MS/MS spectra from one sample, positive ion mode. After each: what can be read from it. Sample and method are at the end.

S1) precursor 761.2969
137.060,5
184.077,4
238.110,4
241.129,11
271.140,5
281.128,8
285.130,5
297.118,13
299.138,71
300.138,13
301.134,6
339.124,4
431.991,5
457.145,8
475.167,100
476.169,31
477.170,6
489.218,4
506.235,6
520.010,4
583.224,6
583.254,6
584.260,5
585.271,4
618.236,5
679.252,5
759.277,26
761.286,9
Tentative composition C39H45N4O12+. A better scan would help confirm this. Confidence 0.73. Eluted at 5.0 min.
Assigned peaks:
  m/z 137.060 C8H9O2+
  m/z 184.077 C12H10NO+
  m/z 281.128 C17H17N2O2+
  m/z 285.130 C9H21N2O8+
  m/z 457.145 C19H25N2O11+
  m/z 584.260 C30H38N3O9+ (C9H7NO3 lost)
  m/z 618.236 C34H36NO10+ (C5H9N3O2 lost)
  m/z 679.252 C35H39N2O12+ (C4H6N2 lost)
Chance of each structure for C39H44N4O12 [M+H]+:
  Bilirubin glucuronide, C=CC1=C(C)C(=Cc2[nH]c(Cc3[nH]c(C=C4NC(=O)C(C)=C4C=C)c(C)c3CCC(=O)O)c(CCC(=O)OC3OC(C(=O)O)C(O)C(O)C3O)c2C)NC1=O, p=0.22
  mono(glucosyluronic acid)bilirubin, C=CC1=C(C)C(=Cc2[nH]c(Cc3[nH]c(C=C4NC(=O)C(C)=C4C=C)c(C)c3CCC(=O)OC3OC(C(=O)O)C(O)C(O)C3O)c(CCC(=O)O)c2C)NC1=O, p=0.10
  C=CC1=C(C)C(=Cc2[nH]c(Cc3[nH]c(C=C4NC(=O)C(C)=C4C=C)c(C)c3CCC(=O)O)c(CCC(=O)OC3C(O)OC(C(=O)O)C(O)C3O)c2C)NC1=O, p=0.04
  none of these, p=0.64

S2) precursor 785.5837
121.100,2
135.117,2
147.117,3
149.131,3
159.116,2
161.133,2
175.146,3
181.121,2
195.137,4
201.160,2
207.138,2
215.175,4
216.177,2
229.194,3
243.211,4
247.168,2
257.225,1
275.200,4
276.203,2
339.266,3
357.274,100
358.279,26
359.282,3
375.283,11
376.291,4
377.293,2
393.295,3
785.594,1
Tentative composition C48H79O8+. What was isolated is the M+2 isotope of that ion. Eluted at 5.2 min.

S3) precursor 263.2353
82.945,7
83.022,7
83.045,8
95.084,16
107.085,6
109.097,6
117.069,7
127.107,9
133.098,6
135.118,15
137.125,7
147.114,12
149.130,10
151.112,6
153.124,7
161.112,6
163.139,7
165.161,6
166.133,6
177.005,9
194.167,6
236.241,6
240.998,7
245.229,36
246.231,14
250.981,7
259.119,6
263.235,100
Tentative composition C18H31O+. Eluted at 5.9 min.

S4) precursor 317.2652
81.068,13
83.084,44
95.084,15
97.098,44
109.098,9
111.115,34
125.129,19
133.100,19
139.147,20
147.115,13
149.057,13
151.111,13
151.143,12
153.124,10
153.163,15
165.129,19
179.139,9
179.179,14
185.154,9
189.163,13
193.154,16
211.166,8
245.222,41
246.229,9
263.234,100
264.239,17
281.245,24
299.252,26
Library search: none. No confident formula. Neutral losses: 2 H2O to 281.245, 3 H2O to 263.234. Eluted at 4.9 min.

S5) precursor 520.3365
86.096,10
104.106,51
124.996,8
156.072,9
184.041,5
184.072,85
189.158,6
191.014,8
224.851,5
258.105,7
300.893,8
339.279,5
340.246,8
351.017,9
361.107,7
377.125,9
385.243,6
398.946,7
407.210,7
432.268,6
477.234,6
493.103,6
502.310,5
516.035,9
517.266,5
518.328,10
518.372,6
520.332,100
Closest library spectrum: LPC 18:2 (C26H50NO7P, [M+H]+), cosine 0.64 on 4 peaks; too weak to name it. No confident formula. Low-mass fragments fit 104.106 C5H14NO+, 86.096 C5H12N+. Possible markers: 104.106 (choline). Eluted at 5.9 min.

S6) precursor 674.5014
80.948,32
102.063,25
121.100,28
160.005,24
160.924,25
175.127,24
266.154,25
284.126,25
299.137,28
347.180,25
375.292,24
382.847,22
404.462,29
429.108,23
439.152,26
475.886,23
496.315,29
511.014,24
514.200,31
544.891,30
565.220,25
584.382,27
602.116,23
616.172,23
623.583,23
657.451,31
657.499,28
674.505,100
Tentative composition C33H72NO12+. A better scan would help confirm this. Much of the strong signal is not assigned to this ion. Eluted at 5.1 min.

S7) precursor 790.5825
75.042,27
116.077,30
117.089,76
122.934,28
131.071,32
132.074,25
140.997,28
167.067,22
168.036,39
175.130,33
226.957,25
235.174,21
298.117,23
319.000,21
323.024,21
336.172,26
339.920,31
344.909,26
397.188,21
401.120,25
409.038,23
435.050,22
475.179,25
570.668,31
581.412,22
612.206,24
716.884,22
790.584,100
Tentative composition C39H84NO14+. This ion alone may not settle the call. Much of the strong signal is not assigned to this ion. Eluted at 5.7 min.

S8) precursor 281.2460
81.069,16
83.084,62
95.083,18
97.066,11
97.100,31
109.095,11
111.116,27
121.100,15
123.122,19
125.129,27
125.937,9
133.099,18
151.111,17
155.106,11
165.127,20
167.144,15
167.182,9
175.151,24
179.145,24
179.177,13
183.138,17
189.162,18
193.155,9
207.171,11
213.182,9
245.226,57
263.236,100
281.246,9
Ion C18H33O2+, likely [M+H]+ of C18H32O2; structure open. Confidence 0.79. Eluted at 5.9 min.
Assigned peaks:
  m/z 81.069 C6H9+
  m/z 83.084 C6H11+ (C12H22O2 lost)
  m/z 97.066 C6H9O+ (C12H24O lost)
  m/z 111.116 C8H15+ (C10H18O2 lost)
  m/z 121.100 C9H13+ (C9H20O2 lost)
  m/z 151.111 C10H15O+ (C8H18O lost)
  m/z 155.106 C9H15O2+ (C9H18 lost)
  m/z 165.127 C11H17O+ (C7H16O lost)
  m/z 167.144 C11H19O+ (C7H14O lost)
  m/z 183.138 C11H19O2+ (C7H14 lost)
  m/z 245.226 C18H29+ (2 H2O lost)
  m/z 263.236 C18H31O+ (H2O lost)
  m/z 281.246 precursor

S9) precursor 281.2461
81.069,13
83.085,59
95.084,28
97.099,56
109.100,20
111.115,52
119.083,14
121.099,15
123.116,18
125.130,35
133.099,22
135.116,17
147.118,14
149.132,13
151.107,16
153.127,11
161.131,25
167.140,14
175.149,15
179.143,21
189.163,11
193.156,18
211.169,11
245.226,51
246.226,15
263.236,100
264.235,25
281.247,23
Composition C18H33O2+; not identified further. A better scan would help confirm this. Eluted at 5.9 min.

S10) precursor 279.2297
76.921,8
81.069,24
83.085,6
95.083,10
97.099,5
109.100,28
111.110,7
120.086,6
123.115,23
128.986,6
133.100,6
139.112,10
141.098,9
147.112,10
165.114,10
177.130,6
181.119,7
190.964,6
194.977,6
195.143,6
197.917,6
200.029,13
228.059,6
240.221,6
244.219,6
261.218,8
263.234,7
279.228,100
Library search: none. No confident formula. Neutral losses: H2O to 261.218. Low-mass fragments fit 83.085 C6H11+. Eluted at 5.6 min.

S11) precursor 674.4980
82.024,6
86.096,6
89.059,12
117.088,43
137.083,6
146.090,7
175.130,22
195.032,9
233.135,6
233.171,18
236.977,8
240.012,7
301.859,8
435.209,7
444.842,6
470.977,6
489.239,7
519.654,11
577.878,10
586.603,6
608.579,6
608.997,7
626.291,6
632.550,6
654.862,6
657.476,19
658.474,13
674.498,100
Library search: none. No confident formula. Low-mass fragments fit 89.059 C4H9O2+, 86.096 C5H12N+. Possible markers: 89.059 (polyethylene glycol unit). Eluted at 5.2 min.

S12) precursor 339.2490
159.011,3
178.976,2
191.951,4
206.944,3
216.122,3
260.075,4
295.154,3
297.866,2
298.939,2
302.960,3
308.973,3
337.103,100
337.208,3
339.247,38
Tentative composition C18H36NaO4+. A better scan would help confirm this. Much of the strong signal is not assigned to this ion. Eluted at 5.5 min.

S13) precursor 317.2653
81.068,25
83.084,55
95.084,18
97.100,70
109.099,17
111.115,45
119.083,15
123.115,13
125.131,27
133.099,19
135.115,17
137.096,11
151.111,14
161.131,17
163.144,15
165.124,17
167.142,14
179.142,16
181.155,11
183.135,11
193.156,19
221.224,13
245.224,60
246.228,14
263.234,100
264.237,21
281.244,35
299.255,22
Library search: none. No confident formula. Neutral losses: H2O to 299.255, 2 H2O to 281.244, 3 H2O to 263.234. Eluted at 4.9 min.

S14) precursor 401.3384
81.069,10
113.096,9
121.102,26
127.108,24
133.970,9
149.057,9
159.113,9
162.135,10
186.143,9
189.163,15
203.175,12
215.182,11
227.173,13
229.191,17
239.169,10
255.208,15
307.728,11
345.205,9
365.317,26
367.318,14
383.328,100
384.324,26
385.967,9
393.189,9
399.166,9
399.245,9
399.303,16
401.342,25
Composition C27H45O2+; not identified further. A better scan would help confirm this. Eluted at 5.3 min.

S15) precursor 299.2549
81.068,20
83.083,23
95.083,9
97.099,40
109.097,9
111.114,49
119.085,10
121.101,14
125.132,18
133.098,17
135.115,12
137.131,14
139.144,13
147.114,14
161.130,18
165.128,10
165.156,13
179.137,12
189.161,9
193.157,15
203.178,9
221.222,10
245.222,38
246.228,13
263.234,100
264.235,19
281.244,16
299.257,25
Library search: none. No confident formula. Neutral losses: H2O to 281.244, 2 H2O to 263.234, 3 H2O to 245.222. Eluted at 4.9 min.

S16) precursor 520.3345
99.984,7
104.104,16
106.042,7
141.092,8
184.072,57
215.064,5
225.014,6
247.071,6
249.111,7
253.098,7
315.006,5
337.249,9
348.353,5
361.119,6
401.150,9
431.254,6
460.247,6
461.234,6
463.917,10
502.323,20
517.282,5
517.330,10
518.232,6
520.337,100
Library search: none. No confident formula. Neutral losses: H2O to 502.323. Low-mass fragments fit 141.092 C8H13O2+. Eluted at 5.9 min.

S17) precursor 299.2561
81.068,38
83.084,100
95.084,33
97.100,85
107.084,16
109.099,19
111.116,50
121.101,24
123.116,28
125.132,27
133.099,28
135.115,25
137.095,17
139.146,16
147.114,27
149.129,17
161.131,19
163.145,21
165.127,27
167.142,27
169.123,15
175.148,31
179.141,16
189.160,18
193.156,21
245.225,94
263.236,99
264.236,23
Composition C18H35O3+; not identified further. Confidence 1.00. Eluted at 5.9 min.
Assigned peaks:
  m/z 83.084 C6H11+
  m/z 97.100 C7H13+
  m/z 107.084 C8H11+ (C10H24O3 lost)
  m/z 111.116 C8H15+ (C10H20O3 lost)
  m/z 121.101 C9H13+ (C9H22O3 lost)
  m/z 123.116 C9H15+ (C9H20O3 lost)
  m/z 125.132 C9H17+ (C9H18O3 lost)
  m/z 137.095 C9H13O+ (C9H22O2 lost)
  m/z 167.142 C11H19O+ (C7H16O2 lost)
  m/z 169.123 C10H17O2+ (C8H18O lost)
  m/z 245.225 C18H29+ (3 H2O lost)
  m/z 263.236 C18H31O+ (2 H2O lost)

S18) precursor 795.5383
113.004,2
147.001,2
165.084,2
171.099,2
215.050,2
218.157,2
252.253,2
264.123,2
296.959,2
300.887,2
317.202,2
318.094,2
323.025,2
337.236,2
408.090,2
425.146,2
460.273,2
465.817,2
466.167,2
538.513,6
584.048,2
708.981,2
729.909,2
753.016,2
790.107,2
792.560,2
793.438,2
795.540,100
Tentative composition C39H80NaO14+. This ion alone may not settle the call. Eluted at 5.7 min.

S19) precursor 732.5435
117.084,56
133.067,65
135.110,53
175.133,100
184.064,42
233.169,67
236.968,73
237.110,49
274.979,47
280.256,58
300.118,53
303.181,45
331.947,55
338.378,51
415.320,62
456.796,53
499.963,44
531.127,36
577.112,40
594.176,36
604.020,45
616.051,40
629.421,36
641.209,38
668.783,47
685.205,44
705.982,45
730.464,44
Tentative composition C36H78NO13+. A better scan would help confirm this. Much of the strong signal is not assigned to this ion. Eluted at 5.4 min.

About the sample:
Organism: Homo sapiens
Acquired on: impact
Clinical group: healthy
Time: day 6
Method: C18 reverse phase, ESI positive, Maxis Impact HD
Extract: ethanol-water (9:1)
Material: feces
Title: Malawi Legume Study
Tags: Stool, metabolomics
